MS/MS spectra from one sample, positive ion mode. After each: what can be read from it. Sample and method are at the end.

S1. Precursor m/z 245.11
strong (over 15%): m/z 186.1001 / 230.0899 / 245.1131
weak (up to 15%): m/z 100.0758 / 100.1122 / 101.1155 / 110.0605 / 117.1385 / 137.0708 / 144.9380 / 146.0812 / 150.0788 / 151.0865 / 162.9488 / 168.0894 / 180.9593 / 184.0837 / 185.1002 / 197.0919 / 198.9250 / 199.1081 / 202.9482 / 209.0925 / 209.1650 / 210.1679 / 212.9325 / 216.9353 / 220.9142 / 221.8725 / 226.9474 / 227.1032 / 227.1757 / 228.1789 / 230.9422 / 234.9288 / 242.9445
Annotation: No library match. Formula: undetermined. Low-mass fragments fit 146.0812 C6H12NO3+, 117.1385 C6H17N2+. Observed at 40 s.

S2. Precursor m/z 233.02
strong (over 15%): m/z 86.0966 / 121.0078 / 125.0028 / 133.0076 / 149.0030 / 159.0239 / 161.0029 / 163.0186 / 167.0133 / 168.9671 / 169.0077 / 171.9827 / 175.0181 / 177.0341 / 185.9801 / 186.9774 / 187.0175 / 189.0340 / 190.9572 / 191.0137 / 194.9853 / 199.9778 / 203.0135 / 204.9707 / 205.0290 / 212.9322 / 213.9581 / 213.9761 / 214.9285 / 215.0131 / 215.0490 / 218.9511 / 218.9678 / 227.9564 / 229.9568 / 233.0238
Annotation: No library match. Formula: undetermined. Observed at 52 s.

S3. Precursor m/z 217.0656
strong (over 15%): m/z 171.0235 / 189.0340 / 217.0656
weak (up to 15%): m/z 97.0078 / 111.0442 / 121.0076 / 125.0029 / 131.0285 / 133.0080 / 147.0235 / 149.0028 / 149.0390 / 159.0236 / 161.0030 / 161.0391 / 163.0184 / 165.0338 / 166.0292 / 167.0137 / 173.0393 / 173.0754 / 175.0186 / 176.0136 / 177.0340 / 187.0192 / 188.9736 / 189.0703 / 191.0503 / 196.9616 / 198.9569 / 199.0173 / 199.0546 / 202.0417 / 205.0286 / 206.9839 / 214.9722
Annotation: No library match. Formula: undetermined. Observed at 57 s.

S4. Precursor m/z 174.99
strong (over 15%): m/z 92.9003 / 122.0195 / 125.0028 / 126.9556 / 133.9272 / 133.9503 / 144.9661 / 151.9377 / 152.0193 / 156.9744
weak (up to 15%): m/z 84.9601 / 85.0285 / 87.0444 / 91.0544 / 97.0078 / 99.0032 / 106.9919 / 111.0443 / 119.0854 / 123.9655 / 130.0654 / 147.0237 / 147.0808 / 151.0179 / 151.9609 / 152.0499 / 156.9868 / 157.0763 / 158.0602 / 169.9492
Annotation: Likely inorganic or metal-containing ion. Observed at 108 s.

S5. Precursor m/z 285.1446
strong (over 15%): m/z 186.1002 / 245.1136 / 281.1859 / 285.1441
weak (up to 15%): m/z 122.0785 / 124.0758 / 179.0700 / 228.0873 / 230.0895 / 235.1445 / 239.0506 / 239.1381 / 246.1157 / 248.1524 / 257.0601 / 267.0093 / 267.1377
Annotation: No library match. Formula: undetermined. Observed at 117 s.

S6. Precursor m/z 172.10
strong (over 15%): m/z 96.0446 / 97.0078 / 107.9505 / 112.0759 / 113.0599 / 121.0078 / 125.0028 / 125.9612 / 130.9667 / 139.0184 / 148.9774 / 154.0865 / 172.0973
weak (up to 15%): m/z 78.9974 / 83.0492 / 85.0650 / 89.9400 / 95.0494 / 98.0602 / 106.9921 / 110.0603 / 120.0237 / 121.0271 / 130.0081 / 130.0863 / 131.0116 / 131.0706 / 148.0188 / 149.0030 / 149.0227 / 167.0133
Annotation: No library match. Formula: undetermined. Observed at 130 s.

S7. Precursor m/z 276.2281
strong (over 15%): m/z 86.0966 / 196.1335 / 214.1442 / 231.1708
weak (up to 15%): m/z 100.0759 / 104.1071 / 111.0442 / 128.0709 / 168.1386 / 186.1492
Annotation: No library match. Formula: undetermined. Low-mass fragments fit 86.0966 C5H12N+. Commonly read as 86.0966 (leucine or isoleucine immonium), though other structures fit. Observed at 136 s.

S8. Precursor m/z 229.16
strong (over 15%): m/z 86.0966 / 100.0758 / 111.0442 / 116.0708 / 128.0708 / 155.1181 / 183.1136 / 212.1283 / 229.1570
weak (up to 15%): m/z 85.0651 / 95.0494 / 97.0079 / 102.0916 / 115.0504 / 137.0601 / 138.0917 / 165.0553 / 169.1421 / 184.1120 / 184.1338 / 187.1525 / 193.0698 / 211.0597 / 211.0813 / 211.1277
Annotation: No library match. Formula: undetermined. Low-mass fragments fit 85.0651 C5H9O+. Observed at 156 s.

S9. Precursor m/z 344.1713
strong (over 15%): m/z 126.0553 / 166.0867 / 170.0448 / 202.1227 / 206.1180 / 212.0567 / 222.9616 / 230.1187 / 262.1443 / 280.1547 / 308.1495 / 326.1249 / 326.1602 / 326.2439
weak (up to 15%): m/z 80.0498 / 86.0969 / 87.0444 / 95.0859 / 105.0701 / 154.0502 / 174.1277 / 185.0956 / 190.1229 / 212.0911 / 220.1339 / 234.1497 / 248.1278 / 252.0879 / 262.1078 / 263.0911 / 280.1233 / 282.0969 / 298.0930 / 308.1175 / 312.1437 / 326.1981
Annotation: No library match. Formula: undetermined. Low-mass fragments fit 154.0502 C7H8NO3+, 126.0553 C6H8NO2+, 95.0859 C7H11+, 87.0444 C4H7O2+, 86.0969 C5H12N+. Observed at 160 s.

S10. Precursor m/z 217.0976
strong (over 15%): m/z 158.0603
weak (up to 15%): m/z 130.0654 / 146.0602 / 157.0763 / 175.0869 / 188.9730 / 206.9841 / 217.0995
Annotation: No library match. Formula: undetermined. Low-mass fragments fit 130.0654 C9H8N+. Observed at 167 s.

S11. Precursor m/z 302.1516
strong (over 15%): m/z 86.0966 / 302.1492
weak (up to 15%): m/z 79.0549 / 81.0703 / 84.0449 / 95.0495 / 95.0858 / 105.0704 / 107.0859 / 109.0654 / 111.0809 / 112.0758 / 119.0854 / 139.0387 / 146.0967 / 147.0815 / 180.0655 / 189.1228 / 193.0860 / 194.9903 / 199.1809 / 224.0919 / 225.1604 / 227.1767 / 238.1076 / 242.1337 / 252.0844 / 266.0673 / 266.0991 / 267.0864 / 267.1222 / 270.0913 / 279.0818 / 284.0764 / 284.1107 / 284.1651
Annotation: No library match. Formula: undetermined. Low-mass fragments fit 119.0854 C9H11+, 95.0858 C7H11+, 86.0966 C5H12N+, 84.0449 C4H6NO+, 81.0703 C6H9+. Commonly read as 86.0966 (leucine or isoleucine immonium), though other structures fit. Observed at 168 s.

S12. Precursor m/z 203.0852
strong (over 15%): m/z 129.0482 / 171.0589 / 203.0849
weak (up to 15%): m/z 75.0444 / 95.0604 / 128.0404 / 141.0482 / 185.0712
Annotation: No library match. Formula: undetermined. Low-mass fragments fit 75.0444 C3H7O2+. Observed at 179 s.

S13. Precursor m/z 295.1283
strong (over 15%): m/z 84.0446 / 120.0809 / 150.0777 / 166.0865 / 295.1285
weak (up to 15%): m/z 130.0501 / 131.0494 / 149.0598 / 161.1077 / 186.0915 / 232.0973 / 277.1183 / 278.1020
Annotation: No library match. Formula: undetermined. Low-mass fragments fit 161.1077 C10H13N2+, 150.0777 C6H8N5+, 130.0501 C5H8NO3+, 120.0809 C8H10N+, 84.0446 C4H6NO+. Commonly read as 120.0809 (phenylalanine immonium), 84.0446 (glutamate or glutamine fragment), though other structures fit. Observed at 180 s.

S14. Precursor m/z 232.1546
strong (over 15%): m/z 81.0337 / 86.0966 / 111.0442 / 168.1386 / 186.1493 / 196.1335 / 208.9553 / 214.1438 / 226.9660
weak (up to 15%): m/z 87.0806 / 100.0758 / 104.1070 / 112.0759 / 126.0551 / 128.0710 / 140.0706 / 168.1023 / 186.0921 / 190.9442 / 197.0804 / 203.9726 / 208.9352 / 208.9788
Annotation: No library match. Formula: undetermined. Low-mass fragments fit 128.0710 C6H10NO2+, 112.0759 C6H10NO+, 104.1070 C5H14NO+, 87.0806 C5H11O+, 86.0966 C5H12N+. Commonly read as 86.0966 (leucine or isoleucine immonium), though other structures fit. Observed at 182 s.

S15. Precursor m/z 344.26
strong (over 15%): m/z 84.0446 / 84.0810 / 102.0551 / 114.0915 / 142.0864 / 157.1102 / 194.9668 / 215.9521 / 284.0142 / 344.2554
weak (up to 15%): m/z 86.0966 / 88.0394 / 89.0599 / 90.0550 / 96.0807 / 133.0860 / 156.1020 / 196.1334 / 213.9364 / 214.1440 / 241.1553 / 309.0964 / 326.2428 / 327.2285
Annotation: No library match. Formula: undetermined. Low-mass fragments fit 114.0915 C6H12NO+, 102.0551 C4H8NO2+, 90.0550 C3H8NO2+, 84.0810 C5H10N+, 84.0446 C4H6NO+. Commonly read as 84.0810 (lysine or pipecolate immonium), 84.0446 (glutamate or glutamine fragment), though other structures fit. Observed at 199 s.

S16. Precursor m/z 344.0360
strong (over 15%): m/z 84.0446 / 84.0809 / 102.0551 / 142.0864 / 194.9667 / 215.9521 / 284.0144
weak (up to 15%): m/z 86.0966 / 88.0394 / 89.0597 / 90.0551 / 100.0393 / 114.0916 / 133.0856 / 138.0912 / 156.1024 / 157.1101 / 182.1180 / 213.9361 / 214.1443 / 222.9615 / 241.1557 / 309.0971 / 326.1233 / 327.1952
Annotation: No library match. Formula: undetermined. Low-mass fragments fit 114.0916 C6H12NO+, 102.0551 C4H8NO2+, 90.0551 C3H8NO2+, 84.0809 C5H10N+, 84.0446 C4H6NO+. Commonly read as 84.0809 (lysine or pipecolate immonium), 84.0446 (glutamate or glutamine fragment), though other structures fit. Observed at 200 s.

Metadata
Study organism: Pseudonitzschia
MS platform: Q-Exactive
Material: coastal seawater dissolved organic matter
Setting: coastal seawater site
Extract: unfiltered
Project: Pseudonitzschia Metabolomes
Repository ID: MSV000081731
